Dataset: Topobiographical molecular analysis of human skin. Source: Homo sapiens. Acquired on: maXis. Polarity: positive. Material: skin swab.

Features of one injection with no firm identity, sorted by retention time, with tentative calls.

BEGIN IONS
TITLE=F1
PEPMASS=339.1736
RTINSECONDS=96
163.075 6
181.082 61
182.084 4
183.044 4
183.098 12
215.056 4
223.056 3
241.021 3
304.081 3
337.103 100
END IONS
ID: Peaks explained: 183.098 C8H16NaO3+, 181.082 C8H14NaO3+, 163.075 C10H11O2+. Ion formula probably C16H28NaO6+. Much of the strong signal is not assigned to this ion.

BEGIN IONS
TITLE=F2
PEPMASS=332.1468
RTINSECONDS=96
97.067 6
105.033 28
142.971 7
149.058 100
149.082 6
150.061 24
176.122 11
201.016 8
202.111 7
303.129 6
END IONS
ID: Tentatively Diethylene glycol dibenzoate, O=C(OCCOCCOC(=O)c1ccccc1)c1ccccc1 or a related isomer (C18H18O5, [M+NH4]+). Estimated probability 0.52.
Structure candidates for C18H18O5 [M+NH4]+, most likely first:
- Diethylene glycol dibenzoate, O=C(OCCOCCOC(=O)c1ccccc1)c1ccccc1 (0.43)
- none of these (0.57)

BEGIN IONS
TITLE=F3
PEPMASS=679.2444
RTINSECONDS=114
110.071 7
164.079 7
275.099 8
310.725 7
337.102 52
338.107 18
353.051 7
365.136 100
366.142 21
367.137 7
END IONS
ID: Ion formula probably C35H35N8O5S+. Estimated probability 0.58.
Structure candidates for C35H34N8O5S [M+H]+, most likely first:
- [C-]#[N+]C(=Cc1cc2c(s1)-c1ccc(N(C)CCOC(=O)NCc3ccc(COc4nc(N)nc5nc[nH]c45)cc3)cc1C2(C)C)C(=O)OC (0.21)
- COC(=O)C(C#N)=Cc1cc2c(s1)-c1ccc(N(C)CCOC(=O)NCc3ccc(COc4nc(N)nc5nc[nH]c45)cc3)cc1C2(C)C (0.11)
- none of these (0.68)

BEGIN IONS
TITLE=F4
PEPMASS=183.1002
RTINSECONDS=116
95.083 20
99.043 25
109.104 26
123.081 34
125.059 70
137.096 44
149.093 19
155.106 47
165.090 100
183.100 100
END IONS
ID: Losses from the precursor: H2O to 165.090, CO to 155.106. Assigned ions: 165.090 C10H13O2+, 155.106 C9H15O2+, 137.096 C9H13O+, 125.059 C7H9O2+, 123.081 C8H11O+, 99.043 C5H7O2+. Ion formula probably C10H15O3+. Estimated probability 0.81.

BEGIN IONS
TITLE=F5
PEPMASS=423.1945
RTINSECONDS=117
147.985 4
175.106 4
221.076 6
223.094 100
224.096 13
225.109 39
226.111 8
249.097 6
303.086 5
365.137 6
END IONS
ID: Ion formula probably C20H32NaO8+. This scan alone may not settle the call. Estimated probability 0.81.

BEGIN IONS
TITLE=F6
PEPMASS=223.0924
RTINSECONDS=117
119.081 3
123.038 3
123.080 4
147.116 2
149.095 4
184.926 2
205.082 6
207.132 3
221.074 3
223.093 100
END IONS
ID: Losses from the precursor: H2O to 205.082. Ion formula probably C10H16NaO4+. Another ion of the same compound would help confirm this.

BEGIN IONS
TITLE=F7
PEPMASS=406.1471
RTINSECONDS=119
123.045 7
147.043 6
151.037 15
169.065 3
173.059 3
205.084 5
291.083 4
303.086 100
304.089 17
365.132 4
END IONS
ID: Ion formula probably C20H24NO8+. This scan alone may not settle the call. Estimated probability 0.85.

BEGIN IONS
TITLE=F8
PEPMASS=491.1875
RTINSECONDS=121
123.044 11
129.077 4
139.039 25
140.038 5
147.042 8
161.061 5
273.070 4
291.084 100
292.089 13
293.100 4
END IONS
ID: Ion formula probably C25H31O10+. Class: Flavonoids. Estimated probability 0.75.

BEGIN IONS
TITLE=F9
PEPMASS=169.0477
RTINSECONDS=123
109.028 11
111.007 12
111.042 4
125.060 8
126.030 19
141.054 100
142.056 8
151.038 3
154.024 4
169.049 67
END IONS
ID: Ion C8H9O4+, likely [M+H]+ of C8H8O4; structure open. Estimated probability 0.81.
Structure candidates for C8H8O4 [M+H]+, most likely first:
- 2,6-Dimethoxyquinone, COC1=CC(=O)C=C(OC)C1=O (0.30)
- 2,5-Dimethoxy-1,4-benzoquinone, COC1=CC(=O)C(OC)=CC1=O (0.17)
- 4,5-dimethoxycyclohexa-3,5-diene-1,2-dione, COC1=CC(=O)C(=O)C=C1OC (0.09)
- 3,5-dimethoxycyclohexa-3,5-diene-1,2-dione, COC1=CC(=O)C(=O)C(OC)=C1 (0.05)
- none of these (0.39)

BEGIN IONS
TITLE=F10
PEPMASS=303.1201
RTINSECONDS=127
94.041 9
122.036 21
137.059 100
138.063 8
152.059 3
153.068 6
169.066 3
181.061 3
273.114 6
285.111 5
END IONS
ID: Ion C17H19O5+, likely [M+H]+ of C17H18O5; structure open. Estimated probability 0.74.

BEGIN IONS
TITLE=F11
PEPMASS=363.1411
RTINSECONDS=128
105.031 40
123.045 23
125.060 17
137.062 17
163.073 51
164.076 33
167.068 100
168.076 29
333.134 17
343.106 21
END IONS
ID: Ion formula probably C19H23O7+. This scan alone may not settle the call. Estimated probability 0.82.

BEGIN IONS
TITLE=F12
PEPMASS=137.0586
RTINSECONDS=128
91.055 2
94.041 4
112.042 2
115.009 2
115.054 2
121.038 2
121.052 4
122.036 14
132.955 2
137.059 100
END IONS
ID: Ion formula probably C8H9O2+. This scan alone may not settle the call. Estimated probability 0.86.

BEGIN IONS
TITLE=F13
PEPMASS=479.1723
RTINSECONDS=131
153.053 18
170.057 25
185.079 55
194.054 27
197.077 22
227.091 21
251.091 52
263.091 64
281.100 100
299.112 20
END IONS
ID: Losses from the precursor: C6H12O6 to 299.112. [M+H]+ of C20H30O13; probably Kelampayoside A, COc1cc(OC2OC(COC3OCC(O)(CO)C3O)C(O)C(O)C2O)cc(OC)c1OC or a near isomer. Estimated probability 0.72.

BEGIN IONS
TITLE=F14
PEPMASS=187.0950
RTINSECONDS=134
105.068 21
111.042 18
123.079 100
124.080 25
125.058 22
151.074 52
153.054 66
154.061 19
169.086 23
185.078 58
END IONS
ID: Losses from the precursor: 2 H2O to 151.074, CH2O2 + H2O to 123.079. Ion formula probably C9H15O4+. This scan alone may not settle the call. Estimated probability 0.76.

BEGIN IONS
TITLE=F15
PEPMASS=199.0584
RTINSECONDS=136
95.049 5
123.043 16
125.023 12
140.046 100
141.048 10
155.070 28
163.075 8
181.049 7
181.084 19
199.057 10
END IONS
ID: [M+H]+ of C9H10O5; best candidate, uncertain: Syringic acid, COc1cc(C(=O)O)cc(OC)c1O. Class: Benzene and substituted derivatives. Estimated probability 0.51.
Structure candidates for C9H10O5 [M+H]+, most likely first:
- Syringic acid, COc1cc(C(=O)O)cc(OC)c1O (0.51)
- none of these (0.49)

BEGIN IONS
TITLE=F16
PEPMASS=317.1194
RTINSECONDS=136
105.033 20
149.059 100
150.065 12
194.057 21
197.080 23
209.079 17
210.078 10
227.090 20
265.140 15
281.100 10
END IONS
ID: Losses from the precursor: 2 H2O to 281.100. Ion C14H21O8+, likely [M+H]+ of C14H20O8; structure open. This scan alone may not settle the call. Estimated probability 0.82.

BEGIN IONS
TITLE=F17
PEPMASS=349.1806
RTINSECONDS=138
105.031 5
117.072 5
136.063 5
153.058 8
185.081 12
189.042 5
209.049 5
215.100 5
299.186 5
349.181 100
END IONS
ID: Ion formula probably C14H30NaO8+. Another ion of the same compound would help confirm this.

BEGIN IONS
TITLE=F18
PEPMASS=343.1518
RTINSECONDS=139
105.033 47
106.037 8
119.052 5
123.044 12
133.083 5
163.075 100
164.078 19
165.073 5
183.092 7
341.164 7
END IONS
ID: [M+H]+ of C20H22O5; best candidate, uncertain: Di(propylene glycol) dibenzoate, CC(COCC(C)OC(=O)c1ccccc1)OC(=O)c1ccccc1. Class: Benzene and substituted derivatives. Estimated probability 0.52.
Structure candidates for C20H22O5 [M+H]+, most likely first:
- Di(propylene glycol) dibenzoate, CC(COCC(C)OC(=O)c1ccccc1)OC(=O)c1ccccc1 (0.52)
- 2-(2-benzoyloxypropoxy)propyl benzoate, CC(COC(=O)c1ccccc1)OCC(C)OC(=O)c1ccccc1 (0.08)
- 3-(3-benzoyloxypropoxy)propyl benzoate, O=C(OCCCOCCCOC(=O)c1ccccc1)c1ccccc1 (0.07)
- none of these (0.33)

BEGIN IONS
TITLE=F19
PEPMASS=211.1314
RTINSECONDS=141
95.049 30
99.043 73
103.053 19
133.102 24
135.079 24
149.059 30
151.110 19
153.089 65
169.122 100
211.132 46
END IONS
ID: Losses from the precursor: C2H2O to 169.122, C2H4O2 to 151.110. Ion formula probably C12H19O3+. Estimated probability 0.75.

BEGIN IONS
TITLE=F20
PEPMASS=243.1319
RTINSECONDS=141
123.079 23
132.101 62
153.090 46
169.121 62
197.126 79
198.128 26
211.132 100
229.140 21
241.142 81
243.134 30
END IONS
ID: Losses from the precursor: CH2O2 to 197.126. Ion C11H19N2O4+, likely [M+H]+ of C11H18N2O4; structure open. This scan alone may not settle the call. Estimated probability 0.78.
Structure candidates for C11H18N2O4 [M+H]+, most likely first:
- Pyroglutamylleucine, CC(C)CC(NC(=O)C1CCC(=O)N1)C(=O)O (0.31)
- PyroglutamylIsoleucine, CCC(C)C(NC(=O)C1CCC(=O)N1)C(=O)O (0.07)
- none of these (0.62)

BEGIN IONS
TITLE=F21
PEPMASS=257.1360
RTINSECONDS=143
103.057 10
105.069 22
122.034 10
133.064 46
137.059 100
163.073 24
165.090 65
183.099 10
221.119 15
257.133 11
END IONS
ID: Ion formula probably C13H21O5+. This scan alone may not settle the call. Estimated probability 0.57.
Structure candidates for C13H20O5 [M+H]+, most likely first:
- 2-[4-(3-Hydroxypropyl)-2-methoxyphenoxy]-1,3-propanediol, COc1cc(CCCO)ccc1OC(CO)CO (0.20)
- 1-[4-(3-hydroxypropyl)-2-methoxyphenoxy]propane-1,3-diol, COc1cc(CCCO)ccc1OC(O)CCO (0.04)
- none of these (0.76)

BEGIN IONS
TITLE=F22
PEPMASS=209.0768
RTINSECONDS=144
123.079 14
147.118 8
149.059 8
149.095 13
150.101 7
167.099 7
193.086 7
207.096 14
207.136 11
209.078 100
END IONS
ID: Ion formula probably C9H14NaO4+. Another ion of the same compound would help confirm this.

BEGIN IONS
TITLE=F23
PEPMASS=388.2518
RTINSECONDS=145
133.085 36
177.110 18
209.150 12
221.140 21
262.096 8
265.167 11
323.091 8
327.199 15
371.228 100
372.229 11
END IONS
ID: Likely Octaethylene glycol, OCCOCCOCCOCCOCCOCCOCCOCCO (C16H34O9, [M+NH4]+). This scan alone may not settle the call. Estimated probability 0.80.
Structure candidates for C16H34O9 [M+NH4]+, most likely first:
- Octaethylene glycol, OCCOCCOCCOCCOCCOCCOCCOCCO (0.80)
- none of these (0.20)

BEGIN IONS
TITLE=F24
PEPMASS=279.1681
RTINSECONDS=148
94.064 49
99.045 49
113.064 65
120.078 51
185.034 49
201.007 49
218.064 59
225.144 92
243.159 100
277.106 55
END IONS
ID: Ion formula probably C15H23N2O3+. This scan alone may not settle the call. Much of the strong signal is not assigned to this ion.

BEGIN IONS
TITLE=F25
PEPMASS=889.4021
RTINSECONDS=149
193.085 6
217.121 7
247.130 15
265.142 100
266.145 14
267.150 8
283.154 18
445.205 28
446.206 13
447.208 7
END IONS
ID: Fragment formulas: 445.205 C21H33O10+, 265.142 C15H21O4+. Ion formula probably C42H65O20+. Estimated probability 0.68.

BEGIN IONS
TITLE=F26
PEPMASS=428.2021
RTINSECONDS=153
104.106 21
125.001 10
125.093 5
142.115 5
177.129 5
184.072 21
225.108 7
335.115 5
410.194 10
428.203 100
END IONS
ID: Tentatively the lipid LPC 9:1;O2 (C17H34NO9P, [M+H]+). This scan alone may not settle the call. Estimated probability 0.67.

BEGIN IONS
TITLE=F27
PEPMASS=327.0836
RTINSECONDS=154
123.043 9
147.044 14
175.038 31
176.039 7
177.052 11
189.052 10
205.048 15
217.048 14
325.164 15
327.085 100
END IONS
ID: Ion formula probably C18H15O6+. This scan alone may not settle the call. Estimated probability 0.73.

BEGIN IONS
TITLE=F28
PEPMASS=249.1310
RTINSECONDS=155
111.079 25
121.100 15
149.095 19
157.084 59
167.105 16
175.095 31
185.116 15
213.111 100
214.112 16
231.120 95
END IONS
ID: Losses from the precursor: H2O to 231.120, CH2O2 + H2O to 185.116. Tentatively the lipid MG 8:1;O2 (C11H20O6, [M+H]+). This scan alone may not settle the call. Estimated probability 0.59.

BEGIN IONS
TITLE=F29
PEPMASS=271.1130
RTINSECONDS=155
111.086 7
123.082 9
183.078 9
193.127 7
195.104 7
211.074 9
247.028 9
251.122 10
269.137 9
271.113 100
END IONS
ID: Ion formula probably C11H20NaO6+. Another ion of the same compound would help confirm this.

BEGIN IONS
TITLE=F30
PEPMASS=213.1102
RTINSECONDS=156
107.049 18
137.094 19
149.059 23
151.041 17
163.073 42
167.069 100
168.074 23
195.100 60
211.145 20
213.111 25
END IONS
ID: Losses from the precursor: H2O to 195.100, C2H6O to 167.069. Ion formula probably C11H17O4+. Estimated probability 0.57.
Structure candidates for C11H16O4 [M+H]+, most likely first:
- 4-(3-hydroxypropyl)-2,6-dimethoxyphenol, COc1cc(CCCO)cc(OC)c1O (0.30)
- none of these (0.70)

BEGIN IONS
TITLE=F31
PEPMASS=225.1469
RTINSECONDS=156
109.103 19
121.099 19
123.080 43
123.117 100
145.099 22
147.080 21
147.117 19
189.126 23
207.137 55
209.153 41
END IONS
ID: Losses from the precursor: H2O to 207.137, 2 H2O to 189.126. Main product ions: 207.137 C13H19O2+, 189.126 C13H17O+, 147.080 C10H11O+, 145.099 C11H13+, 123.117 C9H15+, 123.080 C8H11O+. Ion C13H21O3+, likely [M+H]+ of C13H20O3; structure open. Estimated probability 0.85.

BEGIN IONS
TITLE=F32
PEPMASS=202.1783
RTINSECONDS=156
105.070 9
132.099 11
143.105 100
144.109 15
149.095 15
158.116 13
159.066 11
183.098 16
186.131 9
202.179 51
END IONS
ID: Losses from the precursor: C3H9N to 143.105. Ion formula probably C11H24NO2+. This scan alone may not settle the call. Estimated probability 0.76.

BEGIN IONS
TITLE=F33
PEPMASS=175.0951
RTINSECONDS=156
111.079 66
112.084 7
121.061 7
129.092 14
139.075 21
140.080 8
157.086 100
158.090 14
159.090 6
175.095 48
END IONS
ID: Losses from the precursor: 2 H2O to 139.075, CH2O2 + H2O to 111.079. Ion C8H15O4+, likely [M+H]+ of C8H14O4; structure open. This scan alone may not settle the call. Estimated probability 0.79.
Structure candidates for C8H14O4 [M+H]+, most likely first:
- Suberic acid, O=C(O)CCCCCCC(=O)O (0.25)
- none of these (0.75)

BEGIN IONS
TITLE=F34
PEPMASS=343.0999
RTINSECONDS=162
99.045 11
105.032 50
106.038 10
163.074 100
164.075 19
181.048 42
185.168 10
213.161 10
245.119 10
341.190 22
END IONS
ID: Losses from the precursor: C6H10O5 to 181.048. Ion C15H19O9+, likely [M+H-H2O]+ of C15H20O10; structure open. This scan alone may not settle the call. Estimated probability 0.75.
Structure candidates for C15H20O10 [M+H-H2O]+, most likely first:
- COc1cc(C(=O)OCC2OC(O)C(O)C(O)C2O)cc(OC)c1O (0.30)
- Benzoic acid + 1O, 2MeO, O-Hex, COc1cc(C(=O)OC2OC(CO)C(O)C(O)C2O)cc(OC)c1O (0.06)
- none of these (0.64)
